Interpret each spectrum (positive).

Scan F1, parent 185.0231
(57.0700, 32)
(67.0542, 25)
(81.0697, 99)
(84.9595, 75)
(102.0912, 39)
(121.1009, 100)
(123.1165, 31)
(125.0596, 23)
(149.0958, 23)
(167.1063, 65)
No confident match or formula. RT 5.8 min.

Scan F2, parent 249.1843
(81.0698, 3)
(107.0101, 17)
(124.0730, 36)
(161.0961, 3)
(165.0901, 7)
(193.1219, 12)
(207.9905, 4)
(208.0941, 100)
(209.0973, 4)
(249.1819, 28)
Ion formula C16H25O2+; adduct and structure open. This scan alone may not settle the call. Some main peaks are unassigned, so the spectrum may be mixed. RT 5.8 min.

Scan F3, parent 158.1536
(57.0700, 8) C4H9+
(58.0653, 13) C3H8N+
(72.0443, 8) C3H6NO+ (loss of C6H14)
(90.9764, 11)
(95.0853, 17) C7H11+ (loss of C2H9NO)
(97.0646, 19)
(102.0912, 23) C5H12NO+ (loss of C4H8)
(116.1067, 15) C6H14NO+ (loss of C3H6)
(125.0023, 11)
(158.1536, 100) C9H20NO+ (precursor)
Likely formula C9H19NO ([M+H]+, ion C9H20NO+). RT 5.8 min.

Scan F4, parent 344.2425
(89.0592, 5)
(101.0235, 7) C4H5O3+
(102.0912, 100) C5H12NO+
(116.0527, 8)
(123.1166, 18) C9H15+
(204.1229, 6) C9H18NO4+
(244.1536, 33) C12H22NO4+
(303.0635, 5)
(303.1938, 8)
(344.2432, 70) C18H34NO5+ (precursor)
Likely formula C18H33NO5 ([M+H]+, ion C18H34NO5+). Class: Fatty Acyls. This scan alone may not settle the call. RT 5.8 min.
Candidates for C18H33NO5 [M+H]+, with the chance of each: CCCOC(=O)CCC(=O)OC1CC(C)(C)N(CCO)C(C)(C)C1 (in silico): 0.06; CC(C)OC(=O)CCC(=O)OC1CC(C)(C)N(CCO)C(C)(C)C1 (in silico): 0.04; none of these: 0.90

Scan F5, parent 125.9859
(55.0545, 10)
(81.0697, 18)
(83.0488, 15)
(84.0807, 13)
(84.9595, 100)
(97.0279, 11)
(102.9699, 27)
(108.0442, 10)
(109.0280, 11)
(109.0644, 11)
Reads as calcium adduct ion (CaC3H4NO2+). RT 5.8 min.

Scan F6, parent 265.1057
(57.0701, 18) C4H9+
(100.0755, 10)
(139.0387, 22) C7H7O3+
(168.0771, 32) C9H12O3+•
(203.1066, 16) C13H15O2+ (loss of CH2O3)
(219.1743, 7)
(223.0947, 8)
(247.0964, 18) C14H15O4+ (loss of H2O)
(247.1693, 7)
(265.1055, 100) C14H17O5+ (precursor)
Tentative composition C14H17O5+. RT 5.8 min.

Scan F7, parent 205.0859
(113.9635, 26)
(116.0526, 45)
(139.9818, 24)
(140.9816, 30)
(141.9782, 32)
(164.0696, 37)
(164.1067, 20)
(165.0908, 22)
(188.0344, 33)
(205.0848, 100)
Tentative composition C12H13O3+. RT 5.8 min.

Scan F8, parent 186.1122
(57.0700, 98) C4H9+
(67.0542, 20) C5H7+
(81.0697, 72) C6H9+
(85.0282, 54) C4H5O2+
(88.0212, 27)
(102.0548, 93) C4H8NO2+ (loss of C5H8O)
(102.0911, 100) C5H12NO+ (loss of C4H4O2)
(121.1009, 58)
(123.1166, 26)
(167.1063, 39)
Likely formula C9H15NO3 ([M+H]+, ion C9H16NO3+). RT 5.9 min.
Candidates for C9H15NO3 [M+H]+, with the chance of each: CC(=O)CC(=O)NC(=O)CC(C)C (in silico): 0.07; 2-methyl-N-(3-oxobutanoyl)butanamide, CCC(C)C(=O)NC(=O)CC(C)=O: 0.06; N-(3-oxobutanoyl)pentanamide, CCCCC(=O)NC(=O)CC(C)=O: 0.04; none of these: 0.83

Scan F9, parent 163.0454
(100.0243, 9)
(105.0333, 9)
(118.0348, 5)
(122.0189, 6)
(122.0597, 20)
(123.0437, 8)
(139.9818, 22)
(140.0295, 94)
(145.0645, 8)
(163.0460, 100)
No annotation. RT 5.9 min.

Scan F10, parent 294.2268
(57.0701, 15) C4H9+
(59.0493, 100) C3H7O+
(81.0696, 3)
(87.0439, 12) C4H7O2+
(90.9766, 9)
(95.0854, 7) C7H11+
(115.1116, 16) C7H15O+
(173.1530, 12) C10H21O2+
(258.0838, 17)
(259.0940, 3)
Likely formula C14H28O5 ([M+NH4]+, ion C14H32NO5+). RT 5.9 min.

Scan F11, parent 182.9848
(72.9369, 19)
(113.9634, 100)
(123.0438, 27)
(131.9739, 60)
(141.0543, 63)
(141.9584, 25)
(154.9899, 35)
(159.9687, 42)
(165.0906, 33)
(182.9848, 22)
Reads as iron adduct ion (FeC5H7N2O2+). RT 5.9 min.

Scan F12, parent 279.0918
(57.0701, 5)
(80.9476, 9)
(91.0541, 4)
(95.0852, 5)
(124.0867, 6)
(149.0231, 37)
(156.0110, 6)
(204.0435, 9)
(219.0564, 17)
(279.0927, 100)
Tentative composition C18H16OP+. This scan alone may not settle the call. RT 5.9 min.

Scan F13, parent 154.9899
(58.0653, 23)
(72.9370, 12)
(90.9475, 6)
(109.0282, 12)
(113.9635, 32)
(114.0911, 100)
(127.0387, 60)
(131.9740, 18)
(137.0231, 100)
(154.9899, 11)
Reads as iron adduct ion (FeC4H7N2O+). This scan alone may not settle the call. RT 5.9 min.

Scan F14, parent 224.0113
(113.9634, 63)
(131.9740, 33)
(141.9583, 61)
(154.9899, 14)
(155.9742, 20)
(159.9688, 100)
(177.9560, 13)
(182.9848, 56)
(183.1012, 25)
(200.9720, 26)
Reads as iron adduct ion (FeC7H10N3O2+). RT 5.9 min.

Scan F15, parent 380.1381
(91.0540, 49) C7H7+ benzyl/tropylium
(92.1199, 3)
(132.0805, 100) C9H10N+
(133.0838, 4)
(192.7682, 3)
(323.1171, 18) C22H15N2O+ (loss of C2H3NO)
(324.1197, 3)
(339.1128, 3)
(359.2809, 3)
(380.1382, 96) C24H18N3O2+ (precursor)
[M+H]+ of C24H17N3O2, probably Benzomalvin B, CN1C(=O)c2ccccc2-n2c(nc3ccccc3c2=O)C1=Cc1ccccc1. Class: Pyrimidodiazepines. RT 5.9 min.
Candidates for C24H17N3O2 [M+H]+, with the chance of each: Benzomalvin B, CN1C(=O)c2ccccc2-n2c(nc3ccccc3c2=O)C1=Cc1ccccc1: 0.72; none of these: 0.28

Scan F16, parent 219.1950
(55.0545, 31) C4H7+
(57.0701, 49) C4H9+
(83.0856, 17) C6H11+
(89.0595, 100)
(101.0959, 38) C6H13O+
(107.0701, 23) C4H11O3+
(113.0595, 26)
(177.0906, 18)
(179.0701, 14)
(201.0543, 28)
[M+H]+ of C12H26O3; best candidate, uncertain: 1-[2-(2-butoxyethoxy)ethoxy]butane, CCCCOCCOCCOCCCC. Class: Organooxygen compounds. RT 6.0 min.
Candidates for C12H26O3 [M+H]+, with the chance of each: 1-[2-(2-butoxyethoxy)ethoxy]butane, CCCCOCCOCCOCCCC: 0.69; none of these: 0.31

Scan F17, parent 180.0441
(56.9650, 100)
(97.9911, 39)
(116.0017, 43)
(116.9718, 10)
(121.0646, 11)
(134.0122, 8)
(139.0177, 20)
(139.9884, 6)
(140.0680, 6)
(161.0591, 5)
Reads as calcium adduct ion (CaC6H10N3O+). This scan alone may not settle the call. RT 6.0 min.

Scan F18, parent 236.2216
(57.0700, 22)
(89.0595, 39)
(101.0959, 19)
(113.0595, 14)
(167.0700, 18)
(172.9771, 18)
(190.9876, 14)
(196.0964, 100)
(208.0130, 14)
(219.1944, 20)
Ion formula C12H30NO3+; adduct and structure open. RT 6.0 min.

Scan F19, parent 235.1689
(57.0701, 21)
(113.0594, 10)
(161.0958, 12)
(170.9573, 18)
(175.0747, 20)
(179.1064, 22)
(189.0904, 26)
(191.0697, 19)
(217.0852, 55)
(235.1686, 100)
Ion formula C15H23O2+; adduct and structure open. This scan alone may not settle the call. RT 6.0 min.

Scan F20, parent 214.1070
(57.0701, 9) C4H9+
(85.0645, 7) C5H9O+
(86.0963, 4)
(88.0755, 12) C4H10NO+
(131.9293, 3)
(149.9403, 11)
(172.0964, 100) C8H14NO3+ (loss of C2H2O)
(172.9562, 6)
(173.1002, 4)
(214.1068, 21) C10H16NO4+ (precursor)
Likely formula C10H15NO4 ([M+H]+, ion C10H16NO4+). RT 6.0 min.

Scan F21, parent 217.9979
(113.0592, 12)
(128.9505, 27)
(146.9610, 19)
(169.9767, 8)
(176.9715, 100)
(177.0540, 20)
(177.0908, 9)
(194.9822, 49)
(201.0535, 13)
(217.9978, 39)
Reads as iron adduct ion (FeC5H10N2O4+). RT 6.0 min.

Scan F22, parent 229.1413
(57.0701, 4) C4H9+
(67.0542, 2) C5H7+
(81.0697, 3) C6H9+
(95.0854, 7) C7H11+
(109.1009, 8) C8H13+
(130.1588, 19)
(147.1166, 2)
(151.0387, 2)
(189.1270, 2)
(229.1406, 100) C10H22NaO4+ (precursor)
Tentative composition C10H22NaO4+. Possibly formed in the source. RT 6.1 min.

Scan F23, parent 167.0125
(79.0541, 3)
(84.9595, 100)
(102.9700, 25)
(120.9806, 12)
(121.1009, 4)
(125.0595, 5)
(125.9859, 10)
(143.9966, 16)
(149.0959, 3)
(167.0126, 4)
Likely inorganic or metal-containing ion. RT 6.1 min.

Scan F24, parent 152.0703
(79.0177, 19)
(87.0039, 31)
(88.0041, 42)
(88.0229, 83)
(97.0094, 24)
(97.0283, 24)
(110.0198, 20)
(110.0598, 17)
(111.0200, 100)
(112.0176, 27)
Likely formula C8H9NO2 ([M+H]+, ion C8H10NO2+). Some main peaks are unassigned, so the spectrum may be mixed. RT 6.1 min.

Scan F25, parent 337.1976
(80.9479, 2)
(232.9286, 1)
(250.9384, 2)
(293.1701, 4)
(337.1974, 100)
Tentative composition C15H25N6O3+. RT 6.1 min.

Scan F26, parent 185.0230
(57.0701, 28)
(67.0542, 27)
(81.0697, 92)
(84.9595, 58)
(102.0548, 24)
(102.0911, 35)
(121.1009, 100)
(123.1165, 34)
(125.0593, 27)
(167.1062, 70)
Unassigned. RT 6.2 min.

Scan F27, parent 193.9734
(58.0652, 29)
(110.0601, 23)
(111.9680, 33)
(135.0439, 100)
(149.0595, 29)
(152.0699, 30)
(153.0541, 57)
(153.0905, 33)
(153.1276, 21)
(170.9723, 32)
No confident match or formula. RT 6.2 min.

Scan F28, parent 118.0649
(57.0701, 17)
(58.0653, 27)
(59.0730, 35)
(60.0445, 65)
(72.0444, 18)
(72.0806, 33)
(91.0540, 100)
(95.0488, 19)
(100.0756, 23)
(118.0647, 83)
Ion formula C8H8N+; adduct and structure open. RT 6.2 min.

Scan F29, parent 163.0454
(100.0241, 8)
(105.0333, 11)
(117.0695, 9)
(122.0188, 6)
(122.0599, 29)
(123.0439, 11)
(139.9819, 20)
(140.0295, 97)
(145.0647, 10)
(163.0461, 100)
Small ions: 117.0695 C9H9+. RT 6.2 min.

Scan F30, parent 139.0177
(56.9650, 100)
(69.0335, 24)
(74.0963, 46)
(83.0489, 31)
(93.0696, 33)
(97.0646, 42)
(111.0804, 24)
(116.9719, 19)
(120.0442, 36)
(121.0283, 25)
Reads as calcium adduct ion (CaC4H7N2O+). This scan alone may not settle the call. RT 6.2 min.

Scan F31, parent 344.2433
(81.0697, 6) C6H9+
(84.0806, 5) C5H10N+
(89.0594, 6)
(102.0911, 79) C5H12NO+
(123.1163, 17) C9H15+
(184.1700, 4) C11H22NO+
(204.1227, 4) C9H18NO4+
(244.1544, 32) C12H22NO4+
(323.6739, 5)
(344.2426, 100) C18H34NO5+ (precursor)
Likely formula C18H33NO5 ([M+H]+, ion C18H34NO5+). This scan alone may not settle the call. RT 6.2 min.

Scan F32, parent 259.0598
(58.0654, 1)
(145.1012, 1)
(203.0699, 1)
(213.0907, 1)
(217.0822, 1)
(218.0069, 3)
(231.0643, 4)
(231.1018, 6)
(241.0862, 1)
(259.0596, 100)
Tentative composition C14H11O5+. RT 6.3 min.

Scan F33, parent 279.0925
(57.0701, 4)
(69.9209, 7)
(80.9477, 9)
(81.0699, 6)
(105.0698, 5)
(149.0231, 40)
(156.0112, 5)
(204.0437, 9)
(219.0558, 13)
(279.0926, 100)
Ion formula C18H16OP+; adduct and structure open. This scan alone may not settle the call. RT 6.3 min.

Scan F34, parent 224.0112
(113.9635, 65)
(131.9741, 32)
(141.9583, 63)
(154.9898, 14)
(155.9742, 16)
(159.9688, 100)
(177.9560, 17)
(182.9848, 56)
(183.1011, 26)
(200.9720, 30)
Reads as iron adduct ion (FeC7H10N3O2+). RT 6.3 min.

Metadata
Mass spectrometer: Q Exactive
Run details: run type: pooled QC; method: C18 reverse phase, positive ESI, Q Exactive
Data set: Chemical and Genetic Fungal Diversity
MassIVE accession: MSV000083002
